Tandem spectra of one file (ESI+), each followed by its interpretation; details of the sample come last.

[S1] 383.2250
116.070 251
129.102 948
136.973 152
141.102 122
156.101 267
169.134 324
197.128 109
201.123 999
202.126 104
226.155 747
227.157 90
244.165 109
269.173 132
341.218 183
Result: Precursor loses C2H2O to 341.218. By mass alone: 116.070 C5H10NO2+. It comes off at 283 s.

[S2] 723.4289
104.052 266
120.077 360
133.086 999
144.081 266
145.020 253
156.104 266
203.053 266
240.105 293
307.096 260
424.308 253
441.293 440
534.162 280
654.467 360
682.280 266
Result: Tentative composition C32H67O17+. This ion alone may not settle the call. Much of the strong signal is not assigned to this ion. It comes off at 328 s.

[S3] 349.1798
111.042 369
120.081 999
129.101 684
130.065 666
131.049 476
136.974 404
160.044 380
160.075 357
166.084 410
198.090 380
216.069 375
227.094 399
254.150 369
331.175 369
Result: Unknown. It comes off at 309 s.

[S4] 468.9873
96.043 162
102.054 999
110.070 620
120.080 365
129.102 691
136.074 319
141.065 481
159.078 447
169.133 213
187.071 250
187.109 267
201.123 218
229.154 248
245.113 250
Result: By mass alone: 102.054 C4H8NO2+. It comes off at 258 s.

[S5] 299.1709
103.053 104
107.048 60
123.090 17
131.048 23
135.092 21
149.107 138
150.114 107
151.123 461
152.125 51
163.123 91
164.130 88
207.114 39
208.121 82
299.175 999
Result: Candidate ion formulas, none certain: C18H23N2O2+ (87% of fragment height). It comes off at 311 s.

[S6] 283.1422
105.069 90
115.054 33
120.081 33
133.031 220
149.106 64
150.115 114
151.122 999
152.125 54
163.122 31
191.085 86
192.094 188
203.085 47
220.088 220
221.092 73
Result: Likely calcium adduct ion: CaC10H27O6+. It comes off at 257 s.

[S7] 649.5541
102.066 600
117.090 172 [C6H13O2+]
124.080 632
131.069 81
133.085 999
144.076 187
146.093 308
155.099 138
166.090 174
168.107 109
177.112 395
188.103 102
190.120 60
221.140 93
Result: Tentative composition C37H77O8+. It comes off at 473 s.

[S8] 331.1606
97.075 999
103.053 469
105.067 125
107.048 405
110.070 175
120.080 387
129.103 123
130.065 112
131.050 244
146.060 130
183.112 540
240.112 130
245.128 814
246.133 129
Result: No confident match or formula. It comes off at 278 s.

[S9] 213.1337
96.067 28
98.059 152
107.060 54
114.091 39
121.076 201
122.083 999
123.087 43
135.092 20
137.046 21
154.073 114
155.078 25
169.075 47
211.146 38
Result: Candidate ion formulas, none certain: C9H17N4O2+ (71% of fragment height). It comes off at 474 s.

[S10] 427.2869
120.080 181 [C8H10N+]
129.101 343 [C6H13N2O+]
136.075 228 [C8H10NO+]
168.101 247
169.134 999 [C9H17N2O+]
183.149 366 [C10H19N2O+]
197.128 850 [C10H17N2O2+]
201.123 216 [C9H17N2O3+]
211.143 517 [C11H19N2O2+]
215.140 132
217.155 267
310.213 154 [C16H28N3O3+]
314.206 295
427.289 238 [C21H39N4O5+ precursor]
Result: C21H39N4O5+; most likely C21H38N4O5 as [M+H]+. No structure assigned. This scan alone may not settle the call. It comes off at 294 s.

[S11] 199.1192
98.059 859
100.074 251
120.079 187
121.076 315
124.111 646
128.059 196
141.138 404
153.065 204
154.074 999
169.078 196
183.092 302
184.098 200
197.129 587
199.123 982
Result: Not annotated. It comes off at 434 s.

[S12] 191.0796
103.053 161 [C8H7+ (C2H4N2O2 lost)]
105.033 74 [C7H5O+ (C3H6N2O lost)]
107.059 116 [C6H7N2+ (C4H4O2 lost)]
115.055 94 [C9H7+ (CH4N2O2 lost)]
118.065 136 [C8H8N+ (C2H3NO2 lost)]
120.081 131 [C8H10N+ (C2HNO2 lost)]
121.076 273 [C7H9N2+ (C3H2O2 lost)]
122.083 404
123.091 416
135.090 282 [C8H11N2+ (C2O2 lost)]
149.107 999
150.090 78
163.087 162 [C9H11N2O+ (CO lost)]
164.107 139
Result: Tentative composition C10H11N2O2+. This ion alone may not settle the call. It comes off at 247 s.

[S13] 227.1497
103.053 59 [C8H7+]
105.070 57 [C8H9+]
108.067 57
115.054 37
119.085 99 [C9H11+]
121.075 999 [C7H9N2+]
142.078 145
156.081 36
157.101 87 [C12H13+ (C3H6N2 lost)]
171.104 75
194.097 47
197.107 164 [C13H13N2+ (C2H6 lost)]
211.123 230 [C14H15N2+ (CH4 lost)]
212.129 84
Result: C15H19N2+; most likely C15H18N2 as [M+H]+. No structure assigned. It comes off at 517 s.

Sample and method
Sample origin: Photorhabdus or Xenorhabdus
Instrument: impact
Preparation in this study: Bacterial cultures grown in two media, extracted with methanol, analysed by LC-MS/MS on a Bruker impact qTOF.
Sample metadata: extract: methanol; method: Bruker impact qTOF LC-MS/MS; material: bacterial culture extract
Title: PhotoXeno Thai screen
Tags: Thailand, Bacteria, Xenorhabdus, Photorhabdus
